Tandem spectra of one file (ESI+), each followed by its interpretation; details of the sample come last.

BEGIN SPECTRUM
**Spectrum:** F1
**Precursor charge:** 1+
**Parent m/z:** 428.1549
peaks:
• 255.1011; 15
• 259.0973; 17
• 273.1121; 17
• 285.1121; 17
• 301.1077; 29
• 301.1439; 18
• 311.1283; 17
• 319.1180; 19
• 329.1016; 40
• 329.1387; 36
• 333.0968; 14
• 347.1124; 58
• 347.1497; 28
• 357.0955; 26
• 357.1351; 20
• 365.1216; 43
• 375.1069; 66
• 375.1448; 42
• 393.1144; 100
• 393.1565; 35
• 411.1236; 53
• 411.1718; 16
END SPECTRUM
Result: Ion C19H26NO10+, likely [M+NH4]+ of C19H22O10; structure open. Elutes at 217 s.
Peak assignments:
  255.1011 C16H15O3+
  259.0973 C15H15O4+
  273.1121 C16H17O4+
  285.1121 C17H17O4+
  301.1077 C17H17O5+
  301.1439 C18H21O4+
  319.1180 C17H19O6+
  329.1016 C18H17O6+ (CH9NO4 lost)
  333.0968 C17H17O7+ (C2H9NO3 lost)
  347.1124 C18H19O7+ (CH7NO3 lost)
  375.1069 C19H19O8+ (2 H2O + NH3 lost)

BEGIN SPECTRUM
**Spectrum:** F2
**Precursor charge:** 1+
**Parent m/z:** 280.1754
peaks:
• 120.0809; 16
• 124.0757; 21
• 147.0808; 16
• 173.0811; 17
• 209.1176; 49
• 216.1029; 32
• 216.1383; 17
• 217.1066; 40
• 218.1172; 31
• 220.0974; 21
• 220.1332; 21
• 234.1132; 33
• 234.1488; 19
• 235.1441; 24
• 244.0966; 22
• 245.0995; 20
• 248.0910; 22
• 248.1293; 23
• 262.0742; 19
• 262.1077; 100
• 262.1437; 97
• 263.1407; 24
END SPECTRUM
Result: Best ion formula, uncertain: C12H26NO6+. The call may need more than this one scan. Elutes at 217 s.

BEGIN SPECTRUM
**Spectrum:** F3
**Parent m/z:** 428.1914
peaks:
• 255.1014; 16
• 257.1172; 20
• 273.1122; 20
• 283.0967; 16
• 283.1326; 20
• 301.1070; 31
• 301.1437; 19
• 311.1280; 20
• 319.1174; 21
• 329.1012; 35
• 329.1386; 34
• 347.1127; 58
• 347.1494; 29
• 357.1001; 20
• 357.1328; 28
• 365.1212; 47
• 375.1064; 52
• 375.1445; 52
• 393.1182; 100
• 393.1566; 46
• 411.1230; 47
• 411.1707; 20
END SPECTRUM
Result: Ion C20H30NO9+, likely [M+NH4]+ of C20H26O9; structure open. Elutes at 223 s.
Peak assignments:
  283.0967 C17H15O4+
  283.1326 C18H19O3+
  301.1070 C17H17O5+
  301.1437 C18H21O4+
  311.1280 C19H19O4+
  319.1174 C17H19O6+
  329.1012 C18H17O6+ (C2H13NO3 lost)
  329.1386 C19H21O5+ (CH9NO4 lost)
  347.1127 C18H19O7+ (C2H11NO2 lost)
  347.1494 C19H23O6+ (CH7NO3 lost)
  357.1328 C20H21O6+ (H9NO3 lost)
  375.1445 C20H23O7+ (2 H2O + NH3 lost)

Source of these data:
Source given for the study: environmental samples
Instrument: Q Exactive
Material: reef water dissolved organic matter
Setting: coral reef
Project: Moorea2021 Diel PearlJam Recharge
